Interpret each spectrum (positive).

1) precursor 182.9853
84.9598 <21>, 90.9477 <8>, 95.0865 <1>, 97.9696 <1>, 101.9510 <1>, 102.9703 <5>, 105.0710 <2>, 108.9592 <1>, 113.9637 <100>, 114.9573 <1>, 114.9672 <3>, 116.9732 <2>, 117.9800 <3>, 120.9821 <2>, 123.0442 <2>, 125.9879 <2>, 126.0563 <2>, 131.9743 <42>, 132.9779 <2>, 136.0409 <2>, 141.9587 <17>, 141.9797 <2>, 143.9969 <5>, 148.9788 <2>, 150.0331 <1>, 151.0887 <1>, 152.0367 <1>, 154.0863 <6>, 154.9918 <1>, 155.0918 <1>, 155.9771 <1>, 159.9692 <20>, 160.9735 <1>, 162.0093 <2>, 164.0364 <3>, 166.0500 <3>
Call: Likely inorganic or metal-containing ion. Observed at 80 s.

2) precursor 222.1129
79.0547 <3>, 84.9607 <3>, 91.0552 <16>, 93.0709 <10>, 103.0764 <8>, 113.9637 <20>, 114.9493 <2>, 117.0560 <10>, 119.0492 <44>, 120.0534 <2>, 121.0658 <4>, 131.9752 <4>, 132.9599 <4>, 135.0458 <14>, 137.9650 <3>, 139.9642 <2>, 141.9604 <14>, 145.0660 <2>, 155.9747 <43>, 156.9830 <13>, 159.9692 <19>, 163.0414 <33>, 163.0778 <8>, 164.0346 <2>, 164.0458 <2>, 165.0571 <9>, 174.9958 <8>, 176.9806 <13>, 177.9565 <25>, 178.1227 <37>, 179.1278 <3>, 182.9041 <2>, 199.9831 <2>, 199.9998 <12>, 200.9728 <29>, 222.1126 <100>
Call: Composition C12H16NO3+; not identified further. Some main peaks are unassigned, so the spectrum may be mixed. Observed at 80 s.

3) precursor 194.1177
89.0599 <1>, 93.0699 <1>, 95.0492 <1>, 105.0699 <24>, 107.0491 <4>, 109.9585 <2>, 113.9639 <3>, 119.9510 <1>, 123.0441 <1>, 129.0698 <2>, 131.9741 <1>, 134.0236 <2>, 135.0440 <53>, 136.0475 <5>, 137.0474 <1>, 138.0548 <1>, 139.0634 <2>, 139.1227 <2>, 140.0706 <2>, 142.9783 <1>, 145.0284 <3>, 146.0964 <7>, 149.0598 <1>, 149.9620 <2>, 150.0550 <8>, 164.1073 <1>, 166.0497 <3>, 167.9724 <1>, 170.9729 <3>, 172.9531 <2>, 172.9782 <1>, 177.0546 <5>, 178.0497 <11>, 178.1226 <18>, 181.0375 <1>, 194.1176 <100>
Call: Likely formula C11H15NO2 ([M+H]+, ion C11H16NO2+). Observed at 81 s.
Annotated peaks: 105.0699: C8H9+ (C3H7NO2 lost); 107.0491: C7H7O+ (C4H9NO lost); 129.0698: C10H9+ (CH7NO2 lost); 135.0440: C8H7O2+ (C3H9N lost); 140.0706: C7H10NO2+ (C4H6 lost); 146.0964: C10H12N+ (CH4O2 lost); 150.0550: C8H8NO2+ (C3H8 lost); 194.1176: C11H16NO2+ precursor

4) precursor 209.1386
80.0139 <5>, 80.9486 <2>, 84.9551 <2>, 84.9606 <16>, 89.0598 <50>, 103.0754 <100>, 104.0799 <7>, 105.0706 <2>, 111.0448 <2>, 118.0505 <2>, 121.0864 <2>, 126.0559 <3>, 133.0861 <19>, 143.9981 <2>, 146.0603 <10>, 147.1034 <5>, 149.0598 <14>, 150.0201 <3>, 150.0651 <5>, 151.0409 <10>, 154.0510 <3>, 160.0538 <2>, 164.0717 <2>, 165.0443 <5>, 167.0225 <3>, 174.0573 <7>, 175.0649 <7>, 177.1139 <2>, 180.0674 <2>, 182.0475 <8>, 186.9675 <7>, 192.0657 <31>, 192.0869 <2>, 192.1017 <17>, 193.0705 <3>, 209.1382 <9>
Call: [M+H]+ of C9H20O5; best candidate, uncertain: COCCOCCOCCOCCO. Observed at 83 s.
Annotated peaks: 89.0598: C4H9O2+; 103.0754: C5H11O2+; 133.0861: C6H13O3+ (C3H8O2 lost); 209.1382: C9H21O5+ precursor
Chance of each structure for C9H20O5 [M+H]+: 68% COCCOCCOCCOCCO; 32% something else

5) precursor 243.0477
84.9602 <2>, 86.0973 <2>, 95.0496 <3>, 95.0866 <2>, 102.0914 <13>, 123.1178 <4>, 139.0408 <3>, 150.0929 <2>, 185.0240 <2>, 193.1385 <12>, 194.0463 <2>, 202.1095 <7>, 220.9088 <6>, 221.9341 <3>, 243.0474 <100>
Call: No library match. No formula scored well. Observed at 83 s.

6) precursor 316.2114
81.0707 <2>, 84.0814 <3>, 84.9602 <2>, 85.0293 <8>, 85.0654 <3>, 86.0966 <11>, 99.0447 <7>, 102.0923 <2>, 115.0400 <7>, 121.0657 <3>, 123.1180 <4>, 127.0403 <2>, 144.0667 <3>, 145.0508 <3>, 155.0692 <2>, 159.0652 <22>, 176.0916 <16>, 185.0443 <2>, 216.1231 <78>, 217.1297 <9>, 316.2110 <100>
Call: [M+H]+ of C16H29NO5; best candidate, uncertain: COC(=O)CCC(=O)OCCN1C(C)(C)CC(O)CC1(C)C. Observed at 84 s.
Annotated peaks: 85.0293: C4H5O2+; 85.0654: C5H9O+; 86.0966: C5H12N+; 99.0447: C5H7O2+; 115.0400: C5H7O3+; 159.0652: C7H11O4+; 176.0916: C7H14NO4+; 216.1231: C10H18NO4+; 316.2110: C16H30NO5+ precursor
Chance of each structure for C16H29NO5 [M+H]+: 63% COC(=O)CCC(=O)OCCN1C(C)(C)CC(O)CC1(C)C; 6% C=C(CC(=O)OC)OOCCN1C(C)(C)CC(O)CC1(C)C; 3% COC(=O)CCC(=O)OCCN1C(C)(C)CCC(O)C1(C)C; 28% something else

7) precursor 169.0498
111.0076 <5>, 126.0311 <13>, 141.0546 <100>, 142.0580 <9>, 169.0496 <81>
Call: Likely formula C8H8O4 ([M+H]+, ion C8H9O4+). Observed at 84 s.
Annotated peaks: 111.0076: C5H3O3+ (C3H6O lost); 126.0311: C6H6O3+•; 141.0546: C7H9O3+ (CO lost); 169.0496: C8H9O4+ precursor
Chance of each structure for C8H8O4 [M+H]+: 15% 3-methoxy-6-methylcyclohex-5-ene-1,2,4-trione, COC1C(=O)C=C(C)C(=O)C1=O; 6% 1-(3-acetyl-1,4-dioxin-2-yl)ethanone, CC(=O)C1=C(C(C)=O)OC=CO1; 4% 3-methoxy-5-methylcyclohex-5-ene-1,2,4-trione, COC1C(=O)C(=O)C=C(C)C1=O; 75% something else

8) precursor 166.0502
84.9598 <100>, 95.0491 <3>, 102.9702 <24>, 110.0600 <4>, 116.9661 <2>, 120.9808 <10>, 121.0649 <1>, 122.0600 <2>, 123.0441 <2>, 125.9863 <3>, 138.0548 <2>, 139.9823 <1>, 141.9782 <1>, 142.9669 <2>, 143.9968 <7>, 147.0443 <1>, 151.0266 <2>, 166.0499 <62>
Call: Probably not a sample metabolite as such: calcium adduct ion, CaC2H12N3O3+. Observed at 84 s.

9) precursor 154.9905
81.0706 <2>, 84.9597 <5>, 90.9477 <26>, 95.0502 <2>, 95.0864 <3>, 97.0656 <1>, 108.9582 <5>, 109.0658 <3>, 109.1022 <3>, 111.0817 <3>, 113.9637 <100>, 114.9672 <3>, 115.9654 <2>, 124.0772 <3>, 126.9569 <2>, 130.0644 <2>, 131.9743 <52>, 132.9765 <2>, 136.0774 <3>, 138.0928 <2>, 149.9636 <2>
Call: Probably not a sample metabolite as such: iron adduct ion, FeC4H7N2O+. Observed at 86 s.

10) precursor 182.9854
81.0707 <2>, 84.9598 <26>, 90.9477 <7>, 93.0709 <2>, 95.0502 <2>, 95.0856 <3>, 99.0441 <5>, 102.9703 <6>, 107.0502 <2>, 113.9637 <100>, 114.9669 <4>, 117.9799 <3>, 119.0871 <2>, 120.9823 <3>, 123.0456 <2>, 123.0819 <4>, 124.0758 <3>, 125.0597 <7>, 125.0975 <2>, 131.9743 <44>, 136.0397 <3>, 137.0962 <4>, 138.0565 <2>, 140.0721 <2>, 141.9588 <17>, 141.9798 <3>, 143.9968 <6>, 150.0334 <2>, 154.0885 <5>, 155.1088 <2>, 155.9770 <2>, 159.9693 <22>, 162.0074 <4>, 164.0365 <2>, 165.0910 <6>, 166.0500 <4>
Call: Likely inorganic or metal-containing ion. Observed at 86 s.

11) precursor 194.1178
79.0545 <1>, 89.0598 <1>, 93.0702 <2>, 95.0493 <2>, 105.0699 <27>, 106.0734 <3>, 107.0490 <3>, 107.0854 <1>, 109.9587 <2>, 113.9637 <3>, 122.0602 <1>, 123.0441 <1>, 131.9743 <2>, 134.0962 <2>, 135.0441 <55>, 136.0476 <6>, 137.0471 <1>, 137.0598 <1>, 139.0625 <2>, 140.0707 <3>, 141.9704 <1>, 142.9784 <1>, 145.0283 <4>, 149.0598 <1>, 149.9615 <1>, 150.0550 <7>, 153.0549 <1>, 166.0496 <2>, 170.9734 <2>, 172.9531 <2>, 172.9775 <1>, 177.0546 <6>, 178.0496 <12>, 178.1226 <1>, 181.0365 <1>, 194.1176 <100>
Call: Likely formula C11H15NO2 ([M+H]+, ion C11H16NO2+). Observed at 87 s.
Annotated peaks: 105.0699: C8H9+ (C3H7NO2 lost); 107.0490: C7H7O+ (C4H9NO lost); 135.0441: C8H7O2+ (C3H9N lost); 140.0707: C7H10NO2+ (C4H6 lost); 150.0550: C8H8NO2+ (C3H8 lost); 194.1176: C11H16NO2+ precursor

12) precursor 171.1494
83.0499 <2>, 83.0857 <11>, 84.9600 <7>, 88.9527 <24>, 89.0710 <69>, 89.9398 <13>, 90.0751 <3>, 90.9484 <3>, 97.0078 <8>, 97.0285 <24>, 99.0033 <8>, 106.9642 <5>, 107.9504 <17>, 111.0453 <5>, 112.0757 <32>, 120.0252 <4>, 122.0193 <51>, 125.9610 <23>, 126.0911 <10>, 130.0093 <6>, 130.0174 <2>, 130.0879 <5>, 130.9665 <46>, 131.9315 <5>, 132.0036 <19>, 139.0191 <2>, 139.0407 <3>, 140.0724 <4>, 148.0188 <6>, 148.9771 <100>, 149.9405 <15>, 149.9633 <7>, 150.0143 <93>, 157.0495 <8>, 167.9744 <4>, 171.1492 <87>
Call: Best ion formula, uncertain: C9H19N2O+. A better scan would help confirm this. Some main peaks are unassigned, so the spectrum may be mixed. Observed at 88 s.

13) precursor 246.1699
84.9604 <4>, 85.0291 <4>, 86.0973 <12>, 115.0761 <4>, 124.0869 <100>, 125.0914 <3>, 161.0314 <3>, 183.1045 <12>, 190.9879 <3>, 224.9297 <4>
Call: Best ion formula, uncertain: C12H24NO4+. This spectrum alone may not be enough to confirm it. Observed at 88 s.

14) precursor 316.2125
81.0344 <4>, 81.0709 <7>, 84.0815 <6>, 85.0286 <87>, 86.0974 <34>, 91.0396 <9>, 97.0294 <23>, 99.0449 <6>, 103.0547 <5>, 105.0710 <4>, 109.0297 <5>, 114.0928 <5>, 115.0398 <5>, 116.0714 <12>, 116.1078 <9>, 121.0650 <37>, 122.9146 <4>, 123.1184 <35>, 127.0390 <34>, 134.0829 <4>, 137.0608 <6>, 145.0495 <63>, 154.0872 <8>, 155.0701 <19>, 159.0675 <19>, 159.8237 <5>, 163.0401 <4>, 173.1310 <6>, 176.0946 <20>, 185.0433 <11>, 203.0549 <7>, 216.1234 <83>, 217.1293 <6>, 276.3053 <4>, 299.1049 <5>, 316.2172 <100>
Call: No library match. No formula scored well. By mass alone: 154.0872 C8H12NO2+, 116.1078 C6H14NO+, 116.0714 C5H10NO2+, 115.0398 C5H7O3+, 103.0547 C8H7+, 99.0449 C5H7O2+, 97.0294 C5H5O2+, 91.0396 C3H7O3+, 86.0974 C5H12N+, 85.0286 C4H5O2+, 84.0815 C5H10N+, 81.0709 C6H9+. Observed at 89 s.

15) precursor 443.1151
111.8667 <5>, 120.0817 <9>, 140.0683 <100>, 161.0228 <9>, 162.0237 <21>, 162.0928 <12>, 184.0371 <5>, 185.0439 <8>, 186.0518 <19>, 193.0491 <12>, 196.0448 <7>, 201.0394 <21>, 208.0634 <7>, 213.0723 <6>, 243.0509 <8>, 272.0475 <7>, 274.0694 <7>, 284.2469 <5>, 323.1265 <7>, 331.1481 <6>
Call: Best ion formula, uncertain: C17H24NaO12+. A better scan would help confirm this. Some main peaks are unassigned, so the spectrum may be mixed. Observed at 90 s.

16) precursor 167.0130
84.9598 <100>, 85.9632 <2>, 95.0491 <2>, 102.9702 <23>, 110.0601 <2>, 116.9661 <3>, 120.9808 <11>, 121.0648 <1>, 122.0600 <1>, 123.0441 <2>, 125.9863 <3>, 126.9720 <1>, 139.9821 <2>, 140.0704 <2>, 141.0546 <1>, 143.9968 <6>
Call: Likely inorganic or metal-containing ion. Observed at 90 s.

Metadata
Sample origin: Zea mays with Bacillus subtilis
Instrument: Q-Exactive
Preparation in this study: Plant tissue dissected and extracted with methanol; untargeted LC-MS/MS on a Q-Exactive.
Treatment: Bacillus subtilis inoculation
Material: corn plant tissue
Extract: methanol
Title: Corn-Bacillus Interaction V
MassIVE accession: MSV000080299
